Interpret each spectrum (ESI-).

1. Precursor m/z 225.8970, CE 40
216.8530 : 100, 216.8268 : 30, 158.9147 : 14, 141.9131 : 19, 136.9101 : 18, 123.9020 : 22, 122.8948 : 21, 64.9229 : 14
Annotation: Likely inorganic or metal-containing ion. (p = 0.65) The spectrum may be mixed. RT = 211 s

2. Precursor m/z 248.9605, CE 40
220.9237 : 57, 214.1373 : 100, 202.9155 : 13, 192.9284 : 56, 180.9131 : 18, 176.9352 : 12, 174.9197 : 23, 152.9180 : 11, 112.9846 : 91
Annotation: Likely inorganic or metal-containing ion. (p = 0.80) The spectrum may be mixed. RT = 215 s

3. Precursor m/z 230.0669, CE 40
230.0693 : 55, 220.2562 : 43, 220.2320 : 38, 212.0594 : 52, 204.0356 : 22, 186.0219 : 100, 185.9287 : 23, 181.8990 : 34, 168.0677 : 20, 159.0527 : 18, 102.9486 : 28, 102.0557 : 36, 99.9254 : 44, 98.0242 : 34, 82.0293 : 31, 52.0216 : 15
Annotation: Losses from the precursor: C5H8O4 to 98.0242. Formula: undetermined. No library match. The spectrum may be mixed. RT = 215 s

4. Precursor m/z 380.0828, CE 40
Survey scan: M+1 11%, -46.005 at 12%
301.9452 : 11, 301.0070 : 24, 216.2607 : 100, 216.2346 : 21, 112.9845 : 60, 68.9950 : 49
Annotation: Tentative composition C12H15N5NaO8-. Another ion of the same compound would help confirm this. RT = 212 s

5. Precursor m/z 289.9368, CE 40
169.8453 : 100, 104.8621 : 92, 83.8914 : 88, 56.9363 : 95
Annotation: Likely inorganic or metal-containing ion. (p = 0.65). RT = 216 s

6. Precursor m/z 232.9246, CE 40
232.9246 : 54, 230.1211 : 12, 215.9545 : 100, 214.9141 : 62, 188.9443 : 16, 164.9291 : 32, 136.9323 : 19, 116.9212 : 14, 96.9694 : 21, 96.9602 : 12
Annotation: Likely inorganic or metal-containing ion. (p = 0.65) The spectrum may be mixed. RT = 212 s

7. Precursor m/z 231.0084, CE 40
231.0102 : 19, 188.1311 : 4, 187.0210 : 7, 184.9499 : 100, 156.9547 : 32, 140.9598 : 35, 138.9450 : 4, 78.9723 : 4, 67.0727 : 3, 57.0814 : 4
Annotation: Likely inorganic or metal-containing ion. (p = 0.80) The spectrum may be mixed. RT = 213 s

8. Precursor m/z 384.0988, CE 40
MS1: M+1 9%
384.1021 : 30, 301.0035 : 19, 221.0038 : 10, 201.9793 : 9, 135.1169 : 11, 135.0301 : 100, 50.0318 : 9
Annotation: Tentative composition C14H18N5O6S-. (p = 0.69). RT = 214 s.
Candidates for C14H19N5O6S [M-H]-, with the chance of each: NC(CCSCC1OC(n2cnc3c(O)ncnc32)C(O)C1O)C(=O)O: 0.43; something else: 0.57

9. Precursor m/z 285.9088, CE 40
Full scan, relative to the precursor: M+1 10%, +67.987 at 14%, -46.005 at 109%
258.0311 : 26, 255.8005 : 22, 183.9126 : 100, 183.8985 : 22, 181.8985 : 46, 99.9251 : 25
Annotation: Likely inorganic or metal-containing ion. (p = 0.80). RT = 215 s

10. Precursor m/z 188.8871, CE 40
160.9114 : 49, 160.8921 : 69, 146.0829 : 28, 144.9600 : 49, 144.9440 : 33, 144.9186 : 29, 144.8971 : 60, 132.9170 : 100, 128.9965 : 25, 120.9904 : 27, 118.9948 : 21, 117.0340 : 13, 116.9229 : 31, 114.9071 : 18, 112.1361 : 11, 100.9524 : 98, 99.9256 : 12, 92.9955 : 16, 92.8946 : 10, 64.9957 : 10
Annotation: Likely inorganic or metal-containing ion. (p = 0.80) The spectrum may be mixed. RT = 211 s

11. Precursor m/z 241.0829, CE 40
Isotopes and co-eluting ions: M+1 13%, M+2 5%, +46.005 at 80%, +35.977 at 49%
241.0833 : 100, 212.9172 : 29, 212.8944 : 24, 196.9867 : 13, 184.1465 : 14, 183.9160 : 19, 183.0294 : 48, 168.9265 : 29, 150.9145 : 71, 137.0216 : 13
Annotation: Likely inorganic or metal-containing ion. A better scan would help confirm this. (p = 0.78). RT = 213 s

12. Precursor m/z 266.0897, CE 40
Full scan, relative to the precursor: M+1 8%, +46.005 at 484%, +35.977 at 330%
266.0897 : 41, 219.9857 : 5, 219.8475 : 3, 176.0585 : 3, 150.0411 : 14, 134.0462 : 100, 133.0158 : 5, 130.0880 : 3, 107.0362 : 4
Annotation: Losses from the precursor: C5H8O4 to 134.0462. Likely Adenosine, Nc1ncnc2c1ncn2C1OC(CO)C(O)C1O or a close isomer (C10H13N5O4, [M-H]-). Class: Purine nucleosides. (p = 0.70). RT = 213 s.
Candidates for C10H13N5O4 [M-H]-, with the chance of each: Adenosine, Nc1ncnc2c1ncn2C1OC(CO)C(O)C1O: 0.25; Nc1nncc2c1ncn2C1OC(CO)C(O)C1O: 0.03; something else: 0.72

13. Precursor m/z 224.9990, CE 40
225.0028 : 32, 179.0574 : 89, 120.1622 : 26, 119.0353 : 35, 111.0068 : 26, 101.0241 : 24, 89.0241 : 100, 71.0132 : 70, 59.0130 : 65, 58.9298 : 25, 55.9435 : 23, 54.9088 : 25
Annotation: Formula: undetermined. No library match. The spectrum may be mixed. RT = 213 s

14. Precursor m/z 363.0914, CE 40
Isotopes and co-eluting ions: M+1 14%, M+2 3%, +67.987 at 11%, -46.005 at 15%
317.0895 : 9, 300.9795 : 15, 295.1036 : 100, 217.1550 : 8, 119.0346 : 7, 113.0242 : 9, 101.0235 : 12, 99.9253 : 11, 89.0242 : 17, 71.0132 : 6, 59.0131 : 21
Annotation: Tentative composition C12H20NaO11-. Another ion of the same compound would help confirm this. RT = 216 s

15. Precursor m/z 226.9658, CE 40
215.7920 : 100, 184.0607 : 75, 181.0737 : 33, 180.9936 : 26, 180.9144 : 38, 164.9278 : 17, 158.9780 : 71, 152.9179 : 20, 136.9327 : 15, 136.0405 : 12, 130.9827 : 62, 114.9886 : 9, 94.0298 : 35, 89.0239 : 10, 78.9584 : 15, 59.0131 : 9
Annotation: Likely inorganic or metal-containing ion. A better scan would help confirm this. (p = 0.78) The spectrum may be mixed. RT = 211 s

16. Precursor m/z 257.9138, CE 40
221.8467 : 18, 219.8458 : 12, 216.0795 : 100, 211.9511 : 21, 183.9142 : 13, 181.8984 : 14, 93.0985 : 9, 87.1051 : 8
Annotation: Likely inorganic or metal-containing ion. A better scan would help confirm this. (p = 0.78) The spectrum may be mixed. RT = 213 s

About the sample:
Species: Triticum aestivum
Instrument: Thermo Q Exactive HF-X Orbitrap
Preparation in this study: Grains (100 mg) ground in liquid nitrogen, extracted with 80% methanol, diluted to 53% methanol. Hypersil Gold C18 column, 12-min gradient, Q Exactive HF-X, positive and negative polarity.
Method: negative polarity, C18
Extract: 80% methanol
Material: grain
Strain: Zhoumai 22
Sample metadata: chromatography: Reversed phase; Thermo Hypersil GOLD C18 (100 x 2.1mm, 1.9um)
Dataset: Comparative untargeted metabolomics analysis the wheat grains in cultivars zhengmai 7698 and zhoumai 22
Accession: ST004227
